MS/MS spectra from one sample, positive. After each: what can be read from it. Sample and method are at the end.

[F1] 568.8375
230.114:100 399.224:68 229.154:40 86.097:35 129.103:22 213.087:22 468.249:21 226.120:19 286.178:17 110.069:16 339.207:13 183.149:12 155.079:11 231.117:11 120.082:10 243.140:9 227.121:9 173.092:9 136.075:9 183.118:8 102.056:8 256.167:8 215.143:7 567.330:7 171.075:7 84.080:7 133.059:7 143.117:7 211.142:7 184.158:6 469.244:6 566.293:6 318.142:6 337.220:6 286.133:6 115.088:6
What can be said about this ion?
Low-mass fragments fit 129.103 C6H13N2O+, 86.097 C5H12N+, 84.080 C5H10N+. Elutes at 2.6 min.

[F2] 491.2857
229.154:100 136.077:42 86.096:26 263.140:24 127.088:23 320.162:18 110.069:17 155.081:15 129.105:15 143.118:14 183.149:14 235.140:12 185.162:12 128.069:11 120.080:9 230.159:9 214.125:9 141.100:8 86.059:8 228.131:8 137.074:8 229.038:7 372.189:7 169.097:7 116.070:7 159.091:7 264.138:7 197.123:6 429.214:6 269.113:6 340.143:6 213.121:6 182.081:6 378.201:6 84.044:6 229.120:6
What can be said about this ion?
Best ion formula, uncertain: C25H39N4O6+. Elutes at 2.6 min.
Possible structures for C25H38N4O6 [M+H]+ (probability): tyrosyl-l-valyl-l-prolyl-l-leucine, CC(C)CC(NC(=O)C1CCCN1C(=O)C(NC(=O)C(N)Cc1ccc(O)cc1)C(C)C)C(=O)O: 0.23 | something else: 0.77
Fragment ions: 429.214 = C22H29N4O5+ (loss of C3H10O) | 378.201 = C19H28N3O5+ (loss of C6H11NO) | 372.189 = C20H26N3O4+ (loss of C5H13NO2) | 269.113 = C12H17N2O5+ | 264.138 = C18H18NO+ | 263.140 = C14H19N2O3+ | 235.140 = C8H19N4O4+ | 229.154 = C11H21N2O3+ | 197.123 = C5H17N4O4+ | 183.149 = C10H19N2O+ | 182.081 = C9H12NO3+ | 169.097 = C8H13N2O2+ | 159.091 = C10H11N2+ | 155.081 = C7H11N2O2+ | 143.118 = C7H15N2O+ | 120.080 = C8H10N+ | 116.070 = C5H10NO2+ | 86.096 = C5H12N+ | 86.059 = C4H8NO+ | 84.044 = C4H6NO+

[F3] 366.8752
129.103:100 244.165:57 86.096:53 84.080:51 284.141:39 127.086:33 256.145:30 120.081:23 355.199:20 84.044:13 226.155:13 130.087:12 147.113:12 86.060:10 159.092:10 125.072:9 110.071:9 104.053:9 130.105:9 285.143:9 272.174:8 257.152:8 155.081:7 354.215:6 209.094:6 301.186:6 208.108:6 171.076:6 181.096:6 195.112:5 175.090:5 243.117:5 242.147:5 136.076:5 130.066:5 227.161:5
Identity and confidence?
Low-mass fragments fit 159.092 C10H11N2+, 136.076 C8H10NO+, 130.087 C6H12NO2+, 130.066 C9H8N+, 129.103 C6H13N2O+, 125.072 C6H9N2O+, 120.081 C8H10N+, 86.096 C5H12N+, 86.060 C4H8NO+, 84.080 C5H10N+, 84.044 C4H6NO+. Elutes at 2.4 min.

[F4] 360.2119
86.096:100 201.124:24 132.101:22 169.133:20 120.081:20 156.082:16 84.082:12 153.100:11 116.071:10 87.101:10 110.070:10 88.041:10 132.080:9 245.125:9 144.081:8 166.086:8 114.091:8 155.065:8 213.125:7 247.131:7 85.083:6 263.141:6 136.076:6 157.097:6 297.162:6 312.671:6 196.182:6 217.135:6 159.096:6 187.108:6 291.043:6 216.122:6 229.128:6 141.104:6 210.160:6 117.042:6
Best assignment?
Ion C16H30N3O6+, likely [M+H]+ of C16H29N3O6; structure open. This scan alone may not settle the call. Elutes at 2.5 min.
Possible structures for C16H29N3O6 [M+H]+ (probability): Leu-Asp-Leu, CC(C)CC(N)C(=O)NC(CC(=O)O)C(=O)NC(CC(C)C)C(=O)O: 0.16 | Asp-Leu-Leu, CC(C)CC(NC(=O)C(CC(C)C)NC(=O)C(N)CC(=O)O)C(=O)O: 0.09 | Leu-Asp-Ile, CCC(C)C(NC(=O)C(CC(=O)O)NC(=O)C(N)CC(C)C)C(=O)O: 0.06 | Ile-Asp-Leu, CCC(C)C(N)C(=O)NC(CC(=O)O)C(=O)NC(CC(C)C)C(=O)O: 0.06 | Asp-Ile-Ile, CCC(C)C(NC(=O)C(NC(=O)C(N)CC(=O)O)C(C)CC)C(=O)O: 0.05 | something else: 0.58
Fragment ions: 216.122 = C10H18NO4+ (loss of C6H12N2O2) | 210.160 = C11H20N3O+ (loss of C5H10O5) | 201.124 = C9H17N2O3+ (loss of C7H13NO3) | 187.108 = C8H15N2O3+ (loss of C8H15NO3) | 169.133 = C9H17N2O+ (loss of C7H13NO5) | 166.086 = C9H12NO2+ (loss of C7H18N2O4) | 157.097 = C7H13N2O2+ | 155.065 = C3H11N2O5+ | 144.081 = C10H10N+ | 136.076 = C8H10NO+ | 132.101 = C6H14NO2+ | 120.081 = C8H10N+ | 116.071 = C5H10NO2+ | 114.091 = C6H12NO+ | 86.096 = C5H12N+

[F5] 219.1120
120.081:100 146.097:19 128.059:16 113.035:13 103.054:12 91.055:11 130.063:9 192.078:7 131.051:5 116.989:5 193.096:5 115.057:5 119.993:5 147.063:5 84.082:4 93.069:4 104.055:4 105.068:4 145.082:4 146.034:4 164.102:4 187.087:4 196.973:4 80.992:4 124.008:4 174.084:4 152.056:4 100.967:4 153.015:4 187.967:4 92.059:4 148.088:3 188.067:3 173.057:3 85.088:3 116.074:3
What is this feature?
Ion C12H15N2O2+, likely [M+H]+ of C12H14N2O2; structure open. Elutes at 2.6 min.
Fragment ions: 193.096 = C10H13N2O2+ (loss of C2H2) | 146.097 = C10H12N+ (loss of C2H3NO2) | 120.081 = C8H10N+ (loss of C4H5NO2) | 113.035 = C4H5N2O2+ (loss of C8H10) | 103.054 = C8H7+ (loss of C4H8N2O2)

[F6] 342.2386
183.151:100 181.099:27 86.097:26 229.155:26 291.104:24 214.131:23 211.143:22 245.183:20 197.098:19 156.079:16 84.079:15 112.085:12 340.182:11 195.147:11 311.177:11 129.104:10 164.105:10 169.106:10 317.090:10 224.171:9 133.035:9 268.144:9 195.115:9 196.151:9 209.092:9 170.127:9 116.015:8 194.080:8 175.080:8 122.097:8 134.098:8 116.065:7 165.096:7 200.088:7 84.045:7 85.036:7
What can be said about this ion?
Best ion formula, uncertain: C17H32N3O4+. Elutes at 2.6 min.

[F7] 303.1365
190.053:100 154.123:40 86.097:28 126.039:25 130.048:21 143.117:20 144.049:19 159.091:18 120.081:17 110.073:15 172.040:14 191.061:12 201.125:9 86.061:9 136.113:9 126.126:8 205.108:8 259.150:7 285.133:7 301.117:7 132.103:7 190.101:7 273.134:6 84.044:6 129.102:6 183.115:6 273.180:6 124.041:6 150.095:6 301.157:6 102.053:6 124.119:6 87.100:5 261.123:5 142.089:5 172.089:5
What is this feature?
Ion C13H23N2O4S+, likely [M+H]+ of C13H22N2O4S; structure open. Elutes at 2.6 min.
Fragment ions: 190.053 = C7H12NO3S+ (loss of C6H11NO) | 159.091 = C10H11N2+ (loss of C3H12O4S) | 154.123 = C9H16NO+ (loss of C4H7NO3S) | 150.095 = C6H16NOS+ (loss of C7H7NO3) | 143.117 = C7H15N2O+ (loss of C6H8O3S) | 132.103 = C6H14NO2+ (loss of C7H9NO2S) | 129.102 = C6H13N2O+ (loss of C7H10O3S) | 120.081 = C8H10N+ (loss of C5H13NO4S) | 86.097 = C5H12N+ | 84.044 = C4H6NO+

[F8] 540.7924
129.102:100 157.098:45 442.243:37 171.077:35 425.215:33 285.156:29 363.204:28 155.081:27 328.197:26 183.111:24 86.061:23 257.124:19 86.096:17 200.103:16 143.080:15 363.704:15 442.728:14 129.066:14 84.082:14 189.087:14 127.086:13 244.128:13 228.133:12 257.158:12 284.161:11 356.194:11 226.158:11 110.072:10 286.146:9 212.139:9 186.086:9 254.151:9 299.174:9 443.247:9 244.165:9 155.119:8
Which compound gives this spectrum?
Low-mass fragments fit 86.096 C5H12N+, 86.061 C4H8NO+. Elutes at 2.3 min.

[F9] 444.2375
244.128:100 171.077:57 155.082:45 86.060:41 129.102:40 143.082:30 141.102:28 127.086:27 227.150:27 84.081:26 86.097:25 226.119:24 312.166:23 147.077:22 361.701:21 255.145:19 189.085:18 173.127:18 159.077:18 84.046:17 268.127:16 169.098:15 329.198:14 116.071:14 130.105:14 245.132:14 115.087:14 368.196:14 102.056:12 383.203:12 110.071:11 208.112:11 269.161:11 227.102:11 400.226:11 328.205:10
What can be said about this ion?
Low-mass fragments fit 129.102 C6H13N2O+, 116.071 C5H10NO2+, 115.087 C5H11N2O+, 110.071 C5H8N3+, 86.097 C5H12N+, 86.060 C4H8NO+, 84.081 C5H10N+. Elutes at 2.2 min.

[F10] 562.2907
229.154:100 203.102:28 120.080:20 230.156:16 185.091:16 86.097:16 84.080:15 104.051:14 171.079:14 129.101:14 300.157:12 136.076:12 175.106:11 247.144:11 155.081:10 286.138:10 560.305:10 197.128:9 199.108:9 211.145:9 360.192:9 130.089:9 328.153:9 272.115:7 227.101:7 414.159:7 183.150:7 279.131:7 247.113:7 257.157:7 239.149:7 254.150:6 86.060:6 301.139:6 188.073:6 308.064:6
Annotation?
Ion C24H44N5O8S+, likely [M+H]+ of C24H43N5O8S; structure open. This scan alone may not settle the call. Elutes at 2.6 min.
Fragment ions: 360.192 = C11H30N5O6S+ | 328.153 = C11H26N3O6S+ | 301.139 = C13H21N2O6+ | 300.157 = C10H26N3O5S+ | 286.138 = C16H20N3S+ | 257.157 = C14H25O2S+ | 254.150 = C12H20N3O3+ | 247.144 = C14H19N2O2+ | 229.154 = C11H21N2O3+ | 211.145 = C11H19N2O2+ | 203.102 = C8H15N2O4+ | 199.108 = C9H15N2O3+ | 197.128 = C10H17N2O2+ | 188.073 = C8H14NO2S+ | 185.091 = C8H13N2O3+ | 183.150 = C10H19N2O+ | 171.079 = C10H9N3+• | 155.081 = C7H11N2O2+ | 136.076 = C8H10NO+ | 120.080 = C8H10N+ | 86.060 = C4H8NO+ | 84.080 = C5H10N+

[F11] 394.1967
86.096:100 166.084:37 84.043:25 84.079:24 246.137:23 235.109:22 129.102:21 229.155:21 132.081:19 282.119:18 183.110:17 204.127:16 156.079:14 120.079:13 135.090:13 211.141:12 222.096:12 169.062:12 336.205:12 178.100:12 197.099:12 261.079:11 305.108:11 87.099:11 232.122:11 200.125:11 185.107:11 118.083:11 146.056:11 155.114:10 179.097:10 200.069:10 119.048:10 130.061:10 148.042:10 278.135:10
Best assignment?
Best ion formula, uncertain: C19H28N3O6+. Elutes at 2.6 min.
Possible structures for C19H27N3O6 [M+H]+ (probability): Asp-Leu-Phe, CC(C)CC(NC(=O)C(N)CC(=O)O)C(=O)NC(Cc1ccccc1)C(=O)O: 0.16 | Leu-Asp-Phe, CC(C)CC(N)C(=O)NC(CC(=O)O)C(=O)NC(Cc1ccccc1)C(=O)O: 0.11 | Asp-Ile-Phe, CCC(C)C(NC(=O)C(N)CC(=O)O)C(=O)NC(Cc1ccccc1)C(=O)O: 0.07 | Ile-Asp-Phe, CCC(C)C(N)C(=O)NC(CC(=O)O)C(=O)NC(Cc1ccccc1)C(=O)O: 0.06 | something else: 0.60
Fragment ions: 336.205 = C18H28N2O4+• | 278.135 = C10H20N3O6+ (loss of C9H8) | 261.079 = C17H11NO2+• | 246.137 = C14H18N2O2+• | 235.109 = C12H15N2O3+ (loss of C7H13NO3) | 232.122 = C13H16N2O2+• | 229.155 = C11H21N2O3+ (loss of C8H7NO3) | 222.096 = C8H16NO6+ (loss of C11H12N2) | 204.127 = C12H16N2O+• | 200.069 = C9H12O5+• | 185.107 = C12H13N2+ | 146.056 = C4H8N3O3+ | 132.081 = C9H10N+ | 130.061 = C4H8N3O2+ | 129.102 = C6H13N2O+ | 119.048 = C6H5N3+• | 86.096 = C5H12N+ | 84.043 = C4H6NO+

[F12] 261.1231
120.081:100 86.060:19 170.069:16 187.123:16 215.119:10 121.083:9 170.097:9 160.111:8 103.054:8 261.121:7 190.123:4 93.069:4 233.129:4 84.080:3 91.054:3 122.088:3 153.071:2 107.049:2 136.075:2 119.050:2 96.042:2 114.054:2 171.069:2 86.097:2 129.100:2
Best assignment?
[M+H]+ of C14H16N2O3; best candidate, uncertain: cyclo(Phe-4-Hyp), O=C1C(Cc2ccccc2)N=C(O)C2CC(O)CN12. Elutes at 2.5 min.
Possible structures for C14H16N2O3 [M+H]+ (probability): cyclo(Phe-4-Hyp), O=C1C(Cc2ccccc2)N=C(O)C2CC(O)CN12: 0.53 | cyclo(-L-Phe-D-6-Hyp), O=C1C(Cc2ccccc2)N=C(O)C2(O)CCCN12: 0.12 | 3S-hydroxylcyclo(S-Pro-S-Phe), O=C1NC(Cc2ccccc2)C(=O)N2C(O)CCC12: 0.07 | O=C1NC(Cc2ccccc2)C(=O)N2CCC(O)C12: 0.04 | something else: 0.24
Fragment ions: 261.121 = C14H17N2O3+ (precursor) | 215.119 = C13H15N2O+ (loss of CH2O2) | 190.123 = C12H16NO+ (loss of C2HNO2) | 187.123 = C12H15N2+ (loss of C2H2O3) | 170.097 = C12H12N+ (loss of C2H5NO3) | 170.069 = C7H10N2O3+• | 160.111 = C11H14N+ (loss of C3H3NO3) | 120.081 = C8H10N+ (loss of C6H7NO3) | 103.054 = C8H7+ (loss of C6H10N2O3) | 86.060 = C4H8NO+ (loss of C10H9NO2)

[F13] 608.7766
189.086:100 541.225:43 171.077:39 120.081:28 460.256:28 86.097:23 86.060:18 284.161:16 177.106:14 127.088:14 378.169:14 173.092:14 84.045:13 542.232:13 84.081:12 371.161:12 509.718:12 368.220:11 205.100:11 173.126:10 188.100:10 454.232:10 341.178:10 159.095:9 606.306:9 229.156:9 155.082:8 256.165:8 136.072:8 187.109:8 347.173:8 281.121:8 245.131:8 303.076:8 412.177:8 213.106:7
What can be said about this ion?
Low-mass fragments fit 120.081 C8H10N+, 86.097 C5H12N+, 86.060 C4H8NO+, 84.081 C5H10N+, 84.045 C4H6NO+. Elutes at 2.5 min.

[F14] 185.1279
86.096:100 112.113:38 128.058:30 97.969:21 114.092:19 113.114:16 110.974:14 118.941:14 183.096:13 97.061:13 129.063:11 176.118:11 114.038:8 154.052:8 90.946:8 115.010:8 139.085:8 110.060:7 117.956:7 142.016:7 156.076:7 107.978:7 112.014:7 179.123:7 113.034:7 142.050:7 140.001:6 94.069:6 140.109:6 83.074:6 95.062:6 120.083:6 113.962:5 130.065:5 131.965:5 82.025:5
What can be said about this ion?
Best ion formula, uncertain: C9H17N2O2+. Class: Carboxylic acids and derivatives. Elutes at 2.5 min.
Possible structures for C9H16N2O2 [M+H]+ (probability): 3-methyl-6-(2-methylpropyl)piperazine-2,5-dione, CC(C)CC1NC(=O)C(C)NC1=O: 0.06 | 3-[(2S)-Butan-2-yl]-6-methylpiperazine-2,5-dione, CCC(C)C1NC(=O)C(C)NC1=O: 0.04 | something else: 0.90
Fragment ions: 113.034 = C4H5N2O2+ (loss of C5H12) | 112.113 = C7H14N+ (loss of C2H3NO2) | 110.060 = C6H8NO+ (loss of C3H9NO) | 86.096 = C5H12N+ (loss of C4H5NO2)

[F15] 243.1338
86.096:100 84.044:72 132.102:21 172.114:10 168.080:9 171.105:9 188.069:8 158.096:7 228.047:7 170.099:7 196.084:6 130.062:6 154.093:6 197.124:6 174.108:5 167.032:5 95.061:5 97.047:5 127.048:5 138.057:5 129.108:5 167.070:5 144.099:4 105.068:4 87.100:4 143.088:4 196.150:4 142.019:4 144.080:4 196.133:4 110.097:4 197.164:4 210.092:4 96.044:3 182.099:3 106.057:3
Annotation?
Ion C11H19N2O4+, likely [M+H]+ of C11H18N2O4; structure open. Class: Carboxylic acids and derivatives. Elutes at 2.6 min.
Possible structures for C11H18N2O4 [M+H]+ (probability): Pyroglutamylleucine, CC(C)CC(NC(=O)C1CCC(=O)N1)C(=O)O: 0.10 | PyroglutamylIsoleucine, CCC(C)C(NC(=O)C1CCC(=O)N1)C(=O)O: 0.04 | something else: 0.86
Fragment ions: 167.070 = C9H11O3+ (loss of C2H8N2O) | 132.102 = C6H14NO2+ (loss of C5H5NO2) | 95.061 = C5H7N2+ (loss of C6H12O4) | 86.096 = C5H12N+ (loss of C6H7NO4) | 84.044 = C4H6NO+ (loss of C7H13NO3)

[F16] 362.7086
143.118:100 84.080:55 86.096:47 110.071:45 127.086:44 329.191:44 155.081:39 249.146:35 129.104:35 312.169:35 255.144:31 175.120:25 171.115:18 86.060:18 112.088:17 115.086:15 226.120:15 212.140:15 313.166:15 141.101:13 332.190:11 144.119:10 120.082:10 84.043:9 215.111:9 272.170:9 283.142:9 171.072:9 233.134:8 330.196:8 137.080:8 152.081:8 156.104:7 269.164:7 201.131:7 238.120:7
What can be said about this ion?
Low-mass fragments fit 152.081 C7H10N3O+, 115.086 C5H11N2O+, 110.071 C5H8N3+, 86.096 C5H12N+, 86.060 C4H8NO+, 84.080 C5H10N+. Elutes at 2.2 min.

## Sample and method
Organism or sample type: Cutibacterium acnes
Mass spectrometer: maXis
Strain: Propionibacterium acnes HL038PA1
Time: 72 h anaerobic incubation
Material: bacterial culture
Method: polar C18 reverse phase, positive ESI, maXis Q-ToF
Extract: methanol
Medium: fecal culture medium with bile salts
Data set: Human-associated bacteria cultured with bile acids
